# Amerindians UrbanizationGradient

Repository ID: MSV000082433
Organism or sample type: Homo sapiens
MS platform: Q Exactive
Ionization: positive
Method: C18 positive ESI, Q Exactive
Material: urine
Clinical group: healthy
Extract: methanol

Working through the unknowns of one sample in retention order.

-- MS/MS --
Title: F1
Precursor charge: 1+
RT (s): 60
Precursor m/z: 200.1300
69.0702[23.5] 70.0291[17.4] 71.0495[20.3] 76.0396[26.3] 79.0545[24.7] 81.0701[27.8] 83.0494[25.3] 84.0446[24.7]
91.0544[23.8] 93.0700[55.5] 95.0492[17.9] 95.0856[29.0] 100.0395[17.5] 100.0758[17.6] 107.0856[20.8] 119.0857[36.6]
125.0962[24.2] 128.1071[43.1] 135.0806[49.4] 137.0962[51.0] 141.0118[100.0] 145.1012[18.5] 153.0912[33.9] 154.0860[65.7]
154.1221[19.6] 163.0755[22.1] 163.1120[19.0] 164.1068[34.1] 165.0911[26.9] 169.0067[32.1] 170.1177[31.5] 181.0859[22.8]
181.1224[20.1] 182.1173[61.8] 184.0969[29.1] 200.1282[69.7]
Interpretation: By mass alone: 128.1071 C7H14NO+, 95.0856 C7H11+, 93.0700 C7H9+, 84.0446 C4H6NO+, 83.0494 C5H7O+, 81.0701 C6H9+, 79.0545 C6H7+, 76.0396 C2H6NO2+. Possible markers: 84.0446 (glutamate or glutamine fragment).

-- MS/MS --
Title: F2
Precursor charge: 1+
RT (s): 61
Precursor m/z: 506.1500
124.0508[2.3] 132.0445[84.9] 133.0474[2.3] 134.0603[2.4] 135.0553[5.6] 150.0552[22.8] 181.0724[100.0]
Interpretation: Best ion formula, uncertain: C21H24N5O10+.
Candidates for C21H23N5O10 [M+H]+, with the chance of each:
  Cn1c(=O)c2c(ncn2CNc2ccccc2C(=O)OC2OC(C(=O)O)C(O)C(O)C2O)n(C)c1=O (in silico), p=0.16
  not listed, p=0.84

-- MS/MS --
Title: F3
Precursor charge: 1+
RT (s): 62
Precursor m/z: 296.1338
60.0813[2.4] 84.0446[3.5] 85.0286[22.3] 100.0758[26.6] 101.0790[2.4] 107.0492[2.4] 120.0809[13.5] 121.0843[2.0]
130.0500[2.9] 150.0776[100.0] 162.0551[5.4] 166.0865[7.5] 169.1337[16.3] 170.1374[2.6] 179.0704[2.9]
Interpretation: Likely formula C12H17N5O4 ([M+H]+, ion C12H18N5O4+). Likely class: Purine nucleosides.
Candidates, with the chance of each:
  N(6),2'-O-dimethyladenosine, CNc1ncnc2c1ncn2C1OC(CO)C(O)C1OC as [M+H]+, p=0.13
  CNc1ncnc2c1ncn2C1OC(CO)C(OC)C1O as [M+H]+, p=0.07
  COC1C(O)C(CO)OC1[n+]1cn(C)c2c(N)ncnc21 as [M]+, p=0.03
  not listed, p=0.77

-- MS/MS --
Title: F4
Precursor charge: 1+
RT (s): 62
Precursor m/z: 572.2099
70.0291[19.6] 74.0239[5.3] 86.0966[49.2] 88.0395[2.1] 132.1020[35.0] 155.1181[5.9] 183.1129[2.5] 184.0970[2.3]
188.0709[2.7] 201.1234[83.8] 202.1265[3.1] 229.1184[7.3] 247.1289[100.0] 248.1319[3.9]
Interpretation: By mass alone: 155.1181 C8H15N2O+, 86.0966 C5H12N+, 74.0239 C2H4NO2+, 70.0291 C3H4NO+. Possible markers: 86.0966 (leucine or isoleucine immonium). Formula candidates: C25H38N3O8S2+ 0.11.

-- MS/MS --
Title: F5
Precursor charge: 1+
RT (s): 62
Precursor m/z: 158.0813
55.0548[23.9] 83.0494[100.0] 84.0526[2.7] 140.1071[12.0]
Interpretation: Losses from the precursor: C2H5NO2 to 83.0494. Composition C7H12NO3+; not identified further. This scan alone may not settle the call.

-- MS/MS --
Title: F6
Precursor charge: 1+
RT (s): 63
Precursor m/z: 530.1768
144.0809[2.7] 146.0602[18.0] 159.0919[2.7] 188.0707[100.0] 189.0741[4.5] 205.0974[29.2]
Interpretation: Formula candidates: C25H28N3O10+ 0.09.

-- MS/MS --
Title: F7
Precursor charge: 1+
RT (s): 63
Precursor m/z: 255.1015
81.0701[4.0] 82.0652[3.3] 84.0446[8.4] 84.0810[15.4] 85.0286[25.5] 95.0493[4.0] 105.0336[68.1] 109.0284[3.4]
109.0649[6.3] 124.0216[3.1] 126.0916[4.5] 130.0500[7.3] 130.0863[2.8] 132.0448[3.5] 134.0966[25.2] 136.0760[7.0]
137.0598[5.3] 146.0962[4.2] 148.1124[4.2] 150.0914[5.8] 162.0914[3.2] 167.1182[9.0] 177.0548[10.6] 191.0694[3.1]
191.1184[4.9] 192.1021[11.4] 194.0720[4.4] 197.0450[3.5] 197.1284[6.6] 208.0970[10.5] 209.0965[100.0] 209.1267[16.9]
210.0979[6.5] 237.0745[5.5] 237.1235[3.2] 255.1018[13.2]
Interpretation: Losses from the precursor: CH2O2 to 209.0965, C6H6 to 177.0548. By mass alone: 167.1182 C9H15N2O+, 136.0760 C8H10NO+, 134.0966 C9H12N+, 109.0649 C7H9O+, 85.0286 C4H5O2+, 84.0810 C5H10N+, 84.0446 C4H6NO+. Possible markers: 84.0810 (lysine or pipecolate immonium).

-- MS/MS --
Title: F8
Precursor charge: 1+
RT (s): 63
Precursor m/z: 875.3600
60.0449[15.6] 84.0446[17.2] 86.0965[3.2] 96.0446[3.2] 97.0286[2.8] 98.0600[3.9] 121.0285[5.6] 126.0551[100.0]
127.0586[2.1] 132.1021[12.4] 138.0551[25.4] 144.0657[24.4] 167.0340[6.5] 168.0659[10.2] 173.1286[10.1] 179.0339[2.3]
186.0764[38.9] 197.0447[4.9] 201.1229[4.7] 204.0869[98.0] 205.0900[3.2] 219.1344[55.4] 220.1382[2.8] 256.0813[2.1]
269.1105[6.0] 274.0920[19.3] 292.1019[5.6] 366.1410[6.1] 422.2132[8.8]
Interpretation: Best ion formula, uncertain: C34H59N4O22+.

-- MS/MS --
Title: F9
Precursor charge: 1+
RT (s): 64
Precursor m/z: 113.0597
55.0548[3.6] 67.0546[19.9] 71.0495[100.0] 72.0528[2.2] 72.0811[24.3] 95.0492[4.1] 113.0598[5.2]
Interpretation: Losses from the precursor: C2H2O to 71.0495, CH2O2 to 67.0546. Likely formula C6H8O2 ([M+H]+, ion C6H9O2+).

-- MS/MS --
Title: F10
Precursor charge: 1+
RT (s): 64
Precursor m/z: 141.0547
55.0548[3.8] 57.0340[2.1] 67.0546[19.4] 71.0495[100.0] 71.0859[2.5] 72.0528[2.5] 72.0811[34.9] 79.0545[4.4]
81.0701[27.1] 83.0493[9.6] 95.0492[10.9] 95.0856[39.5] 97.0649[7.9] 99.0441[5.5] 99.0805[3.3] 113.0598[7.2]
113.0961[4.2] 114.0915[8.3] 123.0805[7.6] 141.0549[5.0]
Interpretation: Losses from the precursor: CH2O2 to 95.0492, C2H2O3 to 67.0546. Likely formula C7H8O3 ([M+H]+, ion C7H9O3+).

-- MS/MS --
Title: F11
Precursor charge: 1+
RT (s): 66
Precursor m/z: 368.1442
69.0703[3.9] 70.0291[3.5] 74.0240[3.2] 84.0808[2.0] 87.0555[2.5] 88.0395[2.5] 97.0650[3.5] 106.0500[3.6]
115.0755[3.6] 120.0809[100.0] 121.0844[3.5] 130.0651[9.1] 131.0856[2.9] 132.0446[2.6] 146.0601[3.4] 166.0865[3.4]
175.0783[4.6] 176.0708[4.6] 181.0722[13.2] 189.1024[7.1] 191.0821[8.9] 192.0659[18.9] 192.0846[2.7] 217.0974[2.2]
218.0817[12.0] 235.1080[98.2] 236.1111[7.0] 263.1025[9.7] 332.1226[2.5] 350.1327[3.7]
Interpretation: [M+H]+ of C16H21N3O7; a weak lead is Asp-Phe-Ser, NC(CC(=O)O)C(=O)NC(Cc1ccccc1)C(=O)NC(CO)C(=O)O or something close to it.
Candidates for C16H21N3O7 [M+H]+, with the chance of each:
  Asp-Phe-Ser, NC(CC(=O)O)C(=O)NC(Cc1ccccc1)C(=O)NC(CO)C(=O)O, p=0.24
  NC(CC(=O)NC(Cc1ccccc1)C(=O)NC(CO)C(=O)O)C(=O)O (in silico), p=0.05
  not listed, p=0.71

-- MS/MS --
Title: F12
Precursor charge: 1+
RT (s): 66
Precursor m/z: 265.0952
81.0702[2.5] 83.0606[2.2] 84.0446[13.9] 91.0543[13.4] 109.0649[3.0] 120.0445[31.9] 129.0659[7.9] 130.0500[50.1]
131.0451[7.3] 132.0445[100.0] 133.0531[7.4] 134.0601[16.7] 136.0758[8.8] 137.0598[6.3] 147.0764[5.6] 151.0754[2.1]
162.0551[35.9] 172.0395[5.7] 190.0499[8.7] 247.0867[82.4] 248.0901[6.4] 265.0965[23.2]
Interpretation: Best ion formula, uncertain: C14H14N2NaO2+. This ion alone may not settle the call.

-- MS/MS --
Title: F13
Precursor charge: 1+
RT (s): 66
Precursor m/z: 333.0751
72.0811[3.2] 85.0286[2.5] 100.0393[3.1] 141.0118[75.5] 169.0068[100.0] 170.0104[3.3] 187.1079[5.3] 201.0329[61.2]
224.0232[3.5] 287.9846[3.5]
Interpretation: Losses from the precursor: C5H8O4 to 201.0329. Likely COC(=O)Cc1cn(C2OC(CO)C(O)C2O)c(=S)[nH]c1=O (C12H16N2O7S, [M+H]+). Likely class: Pyrimidine nucleosides.
Candidates, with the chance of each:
  COC(=O)Cc1cn(C2OC(CO)C(O)C2O)c(=S)[nH]c1=O as [M+H]+, p=0.74
  COC(=O)CSc1[nH]c(=O)cc[n+]1C1OC(CO)C(O)C1O as [M+H]+, p=0.04
  not listed, p=0.22

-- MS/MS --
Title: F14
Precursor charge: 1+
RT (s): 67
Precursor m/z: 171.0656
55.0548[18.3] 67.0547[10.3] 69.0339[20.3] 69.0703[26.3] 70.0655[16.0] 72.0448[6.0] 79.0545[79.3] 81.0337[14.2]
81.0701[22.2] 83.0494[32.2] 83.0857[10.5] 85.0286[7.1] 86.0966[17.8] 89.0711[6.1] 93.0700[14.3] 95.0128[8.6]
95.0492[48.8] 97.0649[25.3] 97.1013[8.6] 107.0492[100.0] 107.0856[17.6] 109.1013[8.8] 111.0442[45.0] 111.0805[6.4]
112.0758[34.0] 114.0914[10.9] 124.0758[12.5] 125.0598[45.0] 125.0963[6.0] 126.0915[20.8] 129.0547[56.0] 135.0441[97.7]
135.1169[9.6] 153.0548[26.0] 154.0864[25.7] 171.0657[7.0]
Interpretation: Losses from the precursor: 2 H2O to 135.0441, C2H2O to 129.0547, CH2O2 to 125.0598, CH2O2 + H2O to 107.0492. By mass alone: 153.0548 C8H9O3+, 125.0598 C7H9O2+, 111.0442 C6H7O2+, 107.0492 C7H7O+, 95.0492 C6H7O+, 83.0494 C5H7O+, 79.0545 C6H7+, 69.0703 C5H9+.

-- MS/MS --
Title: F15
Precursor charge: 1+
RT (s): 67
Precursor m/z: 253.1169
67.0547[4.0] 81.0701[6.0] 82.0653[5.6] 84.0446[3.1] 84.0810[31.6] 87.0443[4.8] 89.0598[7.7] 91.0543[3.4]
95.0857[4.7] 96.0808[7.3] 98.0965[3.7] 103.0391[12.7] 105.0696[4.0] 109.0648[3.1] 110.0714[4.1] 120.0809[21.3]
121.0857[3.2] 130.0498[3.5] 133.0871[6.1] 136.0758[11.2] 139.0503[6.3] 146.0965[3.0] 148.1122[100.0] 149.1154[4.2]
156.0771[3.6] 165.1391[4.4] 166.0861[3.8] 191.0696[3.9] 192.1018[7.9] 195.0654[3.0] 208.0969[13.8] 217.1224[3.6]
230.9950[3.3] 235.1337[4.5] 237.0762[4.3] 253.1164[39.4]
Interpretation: [M+H]+ of C12H16N2O4; a weak lead is Ser-phe, NC(CO)C(=O)NC(Cc1ccccc1)C(=O)O or something close to it. This scan alone may not settle the call.
Candidates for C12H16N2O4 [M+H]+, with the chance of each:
  Ser-phe, NC(CO)C(=O)NC(Cc1ccccc1)C(=O)O, p=0.41
  not listed, p=0.59

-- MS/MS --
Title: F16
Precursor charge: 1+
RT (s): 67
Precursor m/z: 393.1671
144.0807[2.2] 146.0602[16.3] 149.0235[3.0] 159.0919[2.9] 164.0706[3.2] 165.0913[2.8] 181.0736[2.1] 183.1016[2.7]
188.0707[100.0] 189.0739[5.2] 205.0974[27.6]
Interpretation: Unassigned.
